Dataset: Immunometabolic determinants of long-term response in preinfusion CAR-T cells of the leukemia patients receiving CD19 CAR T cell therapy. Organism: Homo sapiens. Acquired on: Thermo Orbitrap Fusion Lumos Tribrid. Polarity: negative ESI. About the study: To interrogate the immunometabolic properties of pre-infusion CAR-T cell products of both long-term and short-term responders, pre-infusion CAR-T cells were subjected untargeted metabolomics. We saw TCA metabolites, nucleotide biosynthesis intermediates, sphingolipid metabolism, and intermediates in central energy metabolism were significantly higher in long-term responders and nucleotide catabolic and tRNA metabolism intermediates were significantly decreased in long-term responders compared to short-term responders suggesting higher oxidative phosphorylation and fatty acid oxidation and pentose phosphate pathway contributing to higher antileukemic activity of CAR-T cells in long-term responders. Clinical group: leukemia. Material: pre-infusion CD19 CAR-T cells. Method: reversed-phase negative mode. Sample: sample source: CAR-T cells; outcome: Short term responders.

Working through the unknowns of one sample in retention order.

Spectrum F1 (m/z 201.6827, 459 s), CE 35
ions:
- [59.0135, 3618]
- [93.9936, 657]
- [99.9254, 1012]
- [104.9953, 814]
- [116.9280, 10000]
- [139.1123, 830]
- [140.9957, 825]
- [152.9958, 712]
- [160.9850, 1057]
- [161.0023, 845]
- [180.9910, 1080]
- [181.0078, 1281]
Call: Reads as inorganic or metal-containing ion. This scan alone may not settle the call. The spectrum may be mixed.

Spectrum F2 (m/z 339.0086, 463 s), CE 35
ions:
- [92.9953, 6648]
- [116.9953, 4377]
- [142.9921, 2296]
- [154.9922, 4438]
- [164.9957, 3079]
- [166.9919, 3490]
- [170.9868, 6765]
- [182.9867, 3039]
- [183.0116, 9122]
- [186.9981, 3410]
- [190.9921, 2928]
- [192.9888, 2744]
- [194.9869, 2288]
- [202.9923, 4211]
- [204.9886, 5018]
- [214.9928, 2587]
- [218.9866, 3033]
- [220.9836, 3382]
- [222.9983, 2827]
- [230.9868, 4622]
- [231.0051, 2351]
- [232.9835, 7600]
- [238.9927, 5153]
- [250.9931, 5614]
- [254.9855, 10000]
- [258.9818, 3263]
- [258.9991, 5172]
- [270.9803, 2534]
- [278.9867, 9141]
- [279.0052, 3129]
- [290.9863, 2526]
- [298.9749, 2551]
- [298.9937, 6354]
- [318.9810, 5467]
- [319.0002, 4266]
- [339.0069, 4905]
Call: Neutral losses: HF to 319.0002, C2H4O2 to 278.9867. The spectrum may be mixed.

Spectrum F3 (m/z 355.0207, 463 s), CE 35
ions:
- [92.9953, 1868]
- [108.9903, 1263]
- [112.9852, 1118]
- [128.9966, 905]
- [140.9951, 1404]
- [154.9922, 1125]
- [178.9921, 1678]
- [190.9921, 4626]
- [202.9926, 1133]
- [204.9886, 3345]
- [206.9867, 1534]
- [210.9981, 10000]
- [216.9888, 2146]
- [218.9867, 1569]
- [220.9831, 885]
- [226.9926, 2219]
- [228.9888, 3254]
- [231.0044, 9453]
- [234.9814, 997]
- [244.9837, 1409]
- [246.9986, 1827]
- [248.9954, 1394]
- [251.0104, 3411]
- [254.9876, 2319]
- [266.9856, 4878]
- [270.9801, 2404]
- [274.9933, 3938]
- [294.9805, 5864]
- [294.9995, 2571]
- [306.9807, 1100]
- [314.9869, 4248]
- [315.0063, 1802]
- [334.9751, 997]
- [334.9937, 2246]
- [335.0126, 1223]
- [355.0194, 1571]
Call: Reads as metal adduct ion.

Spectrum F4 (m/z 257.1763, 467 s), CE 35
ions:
- [68.9955, 329]
- [92.9954, 1525]
- [103.0005, 228]
- [106.1075, 266]
- [108.9903, 433]
- [116.9281, 488]
- [128.9957, 366]
- [140.9955, 861]
- [142.9920, 435]
- [161.0018, 328]
- [168.9898, 377]
- [170.9869, 500]
- [176.0154, 228]
- [176.9954, 484]
- [178.9914, 276]
- [188.9966, 939]
- [192.9897, 378]
- [195.1750, 5801, "C13H23O-"]
- [197.0016, 663]
- [208.9836, 287]
- [209.0026, 306]
- [213.1850, 271]
- [216.9892, 2966]
- [217.0075, 423]
- [219.8444, 381]
- [221.8418, 1011]
- [228.9891, 254]
- [236.9796, 464]
- [236.9961, 1242]
- [237.0136, 277]
- [239.1648, 7383, "C14H23O3-"]
- [257.1753, 10000, "C14H25O4- (precursor)"]
Call: Tentatively Tetradecanedioic acid, O=C(O)CCCCCCCCCCCCC(=O)O or a related isomer (C14H26O4, [M-H]-). Class: Fatty Acyls.
Ranked candidates for C14H26O4 [M-H]-: Tetradecanedioic acid, O=C(O)CCCCCCCCCCCCC(=O)O, p=51% | 3,7-dimethyldodecanedioic acid, CC(CCCCC(=O)O)CCCC(C)CC(=O)O, p=5% | other, p=44%

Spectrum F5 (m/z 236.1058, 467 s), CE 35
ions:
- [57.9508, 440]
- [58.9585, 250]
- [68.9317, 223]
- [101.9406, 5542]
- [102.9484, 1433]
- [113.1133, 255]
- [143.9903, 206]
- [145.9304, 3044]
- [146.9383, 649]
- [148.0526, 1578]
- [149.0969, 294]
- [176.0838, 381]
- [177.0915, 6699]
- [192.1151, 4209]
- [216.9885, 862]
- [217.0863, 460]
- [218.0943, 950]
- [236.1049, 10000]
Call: Neutral losses: H2O to 218.0943, CO2 to 192.1151.

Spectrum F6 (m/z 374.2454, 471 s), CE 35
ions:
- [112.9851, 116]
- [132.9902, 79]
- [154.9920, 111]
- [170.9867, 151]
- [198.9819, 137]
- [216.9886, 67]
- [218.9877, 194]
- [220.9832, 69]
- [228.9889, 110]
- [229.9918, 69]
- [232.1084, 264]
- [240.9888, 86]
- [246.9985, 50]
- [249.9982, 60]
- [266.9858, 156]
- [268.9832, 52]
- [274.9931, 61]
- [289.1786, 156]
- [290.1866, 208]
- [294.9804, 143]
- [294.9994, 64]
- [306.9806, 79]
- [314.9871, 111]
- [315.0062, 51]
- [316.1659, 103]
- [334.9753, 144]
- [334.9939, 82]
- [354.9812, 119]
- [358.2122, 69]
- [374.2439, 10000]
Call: Likely formula C21H33N3O3 ([M-H]-, ion C21H32N3O3-).

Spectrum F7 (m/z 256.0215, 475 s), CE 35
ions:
- [65.0143, 209, "C3HN2-"]
- [65.9982, 894, "C3NO-"]
- [68.9979, 203, "C3HO2-"]
- [75.0333, 182]
- [89.9986, 261]
- [93.0092, 216, "C4HN2O-"]
- [107.0252, 174, "C5H3N2O-"]
- [157.2021, 186]
- [209.0197, 547]
- [219.8446, 918]
- [239.0176, 359, "C8H5N3O6-•"]
- [240.9778, 194]
- [256.0205, 10000, "C8H6N3O7- (precursor)"]
Call: Likely formula C8H7N3O7 ([M-H]-, ion C8H6N3O7-).
Ranked candidates for C8H7N3O7 [M-H]-: 3-ethyl-2,4,6-trinitrophenol, CCc1c([N+](=O)[O-])cc([N+](=O)[O-])c(O)c1[N+](=O)[O-], p=9% | 3,5-dimethyl-2,4,6-trinitrophenol, Cc1c([N+](=O)[O-])c(C)c([N+](=O)[O-])c(O)c1[N+](=O)[O-], p=5% | other, p=86%

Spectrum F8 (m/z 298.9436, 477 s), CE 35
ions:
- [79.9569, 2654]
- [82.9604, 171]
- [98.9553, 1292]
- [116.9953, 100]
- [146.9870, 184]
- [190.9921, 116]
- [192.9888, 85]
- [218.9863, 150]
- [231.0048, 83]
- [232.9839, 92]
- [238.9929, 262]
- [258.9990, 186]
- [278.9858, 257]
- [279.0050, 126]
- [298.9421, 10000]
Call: Reads as inorganic or metal-containing ion.

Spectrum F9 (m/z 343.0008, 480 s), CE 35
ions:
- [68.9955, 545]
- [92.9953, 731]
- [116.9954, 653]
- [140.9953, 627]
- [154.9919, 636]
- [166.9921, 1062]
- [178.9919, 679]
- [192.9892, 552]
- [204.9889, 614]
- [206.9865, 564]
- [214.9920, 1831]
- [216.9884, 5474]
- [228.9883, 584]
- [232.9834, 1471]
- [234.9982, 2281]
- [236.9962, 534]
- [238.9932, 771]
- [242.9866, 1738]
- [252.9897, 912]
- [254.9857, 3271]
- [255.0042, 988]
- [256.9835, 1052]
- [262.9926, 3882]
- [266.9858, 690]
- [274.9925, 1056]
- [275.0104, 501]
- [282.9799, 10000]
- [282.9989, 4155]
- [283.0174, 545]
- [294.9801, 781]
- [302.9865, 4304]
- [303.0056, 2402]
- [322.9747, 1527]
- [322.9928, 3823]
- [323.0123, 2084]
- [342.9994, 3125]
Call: Reads as metal adduct ion.

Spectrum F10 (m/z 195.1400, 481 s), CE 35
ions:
- [88.9451, 109]
- [89.0211, 81]
- [104.9286, 581]
- [109.0656, 491, "C7H9O-"]
- [111.0812, 344, "C7H11O-"]
- [113.0210, 111]
- [114.0273, 94]
- [115.0677, 51]
- [116.9954, 102]
- [122.0368, 140]
- [125.0970, 143, "C8H13O-"]
- [128.9954, 69]
- [130.9922, 447]
- [132.9347, 378]
- [135.0042, 70]
- [135.1175, 75, "C10H15-"]
- [138.0681, 954, "C8H10O2-•"]
- [148.9182, 63]
- [151.1122, 65, "C10H15O-"]
- [159.0045, 52]
- [160.8419, 123]
- [163.0082, 53]
- [167.1437, 789, "C11H19O-"]
- [175.0002, 88]
- [179.1073, 620, "C11H15O2-"]
- [195.1386, 10000, "C12H19O2- (precursor)"]
Call: Best ion formula, uncertain: C12H19O2-.

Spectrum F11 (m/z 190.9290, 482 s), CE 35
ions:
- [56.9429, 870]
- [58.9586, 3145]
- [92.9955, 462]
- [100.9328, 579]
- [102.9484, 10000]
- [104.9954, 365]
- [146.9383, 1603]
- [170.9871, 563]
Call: Reads as inorganic or metal-containing ion.

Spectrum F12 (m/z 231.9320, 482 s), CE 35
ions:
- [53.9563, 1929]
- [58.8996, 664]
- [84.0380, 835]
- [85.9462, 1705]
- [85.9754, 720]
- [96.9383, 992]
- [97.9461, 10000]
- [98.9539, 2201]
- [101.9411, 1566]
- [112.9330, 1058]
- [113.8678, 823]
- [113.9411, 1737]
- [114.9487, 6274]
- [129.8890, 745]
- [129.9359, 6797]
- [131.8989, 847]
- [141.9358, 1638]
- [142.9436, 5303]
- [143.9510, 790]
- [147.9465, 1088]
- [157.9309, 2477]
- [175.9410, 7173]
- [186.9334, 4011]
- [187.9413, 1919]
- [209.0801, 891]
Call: Reads as inorganic or metal-containing ion.

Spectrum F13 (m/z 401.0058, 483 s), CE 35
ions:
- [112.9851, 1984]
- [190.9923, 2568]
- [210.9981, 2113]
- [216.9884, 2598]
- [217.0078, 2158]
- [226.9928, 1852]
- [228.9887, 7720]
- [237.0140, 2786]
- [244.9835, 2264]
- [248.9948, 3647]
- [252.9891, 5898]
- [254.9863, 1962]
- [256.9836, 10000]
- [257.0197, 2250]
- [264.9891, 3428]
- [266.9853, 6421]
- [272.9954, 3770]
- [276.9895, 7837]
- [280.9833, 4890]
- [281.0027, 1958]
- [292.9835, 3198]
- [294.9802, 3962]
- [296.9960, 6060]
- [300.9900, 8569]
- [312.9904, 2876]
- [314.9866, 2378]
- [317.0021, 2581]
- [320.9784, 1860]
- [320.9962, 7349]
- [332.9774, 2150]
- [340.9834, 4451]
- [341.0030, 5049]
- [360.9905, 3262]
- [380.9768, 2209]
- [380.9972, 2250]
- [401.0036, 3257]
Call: Neutral losses: C2H4O2 to 340.9834. The spectrum may be mixed.

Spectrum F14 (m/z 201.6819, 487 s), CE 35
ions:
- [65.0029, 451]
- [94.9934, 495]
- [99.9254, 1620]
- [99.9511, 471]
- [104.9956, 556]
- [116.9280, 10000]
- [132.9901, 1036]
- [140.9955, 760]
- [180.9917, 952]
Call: Reads as inorganic or metal-containing ion. The spectrum may be mixed.

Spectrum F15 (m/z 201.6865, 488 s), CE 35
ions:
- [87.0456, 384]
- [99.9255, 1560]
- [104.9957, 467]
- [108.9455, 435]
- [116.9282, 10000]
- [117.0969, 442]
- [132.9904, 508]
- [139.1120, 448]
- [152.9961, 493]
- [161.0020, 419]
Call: Reads as inorganic or metal-containing ion. The spectrum may be mixed.

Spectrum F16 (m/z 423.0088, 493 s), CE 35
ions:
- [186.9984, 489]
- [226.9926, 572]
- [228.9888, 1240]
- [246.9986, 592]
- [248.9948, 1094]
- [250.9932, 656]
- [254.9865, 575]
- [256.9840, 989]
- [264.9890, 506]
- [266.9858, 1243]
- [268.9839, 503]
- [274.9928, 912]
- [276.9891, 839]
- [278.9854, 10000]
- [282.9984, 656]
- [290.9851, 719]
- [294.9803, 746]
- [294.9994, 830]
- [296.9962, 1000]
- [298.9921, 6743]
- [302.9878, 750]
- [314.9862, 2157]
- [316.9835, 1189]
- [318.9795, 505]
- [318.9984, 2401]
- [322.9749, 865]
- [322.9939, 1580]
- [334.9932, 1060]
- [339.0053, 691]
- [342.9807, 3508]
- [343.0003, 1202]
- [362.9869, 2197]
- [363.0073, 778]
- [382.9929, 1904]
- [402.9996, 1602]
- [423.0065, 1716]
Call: Neutral losses: HF to 402.9996, C2H4O2 to 362.9869.
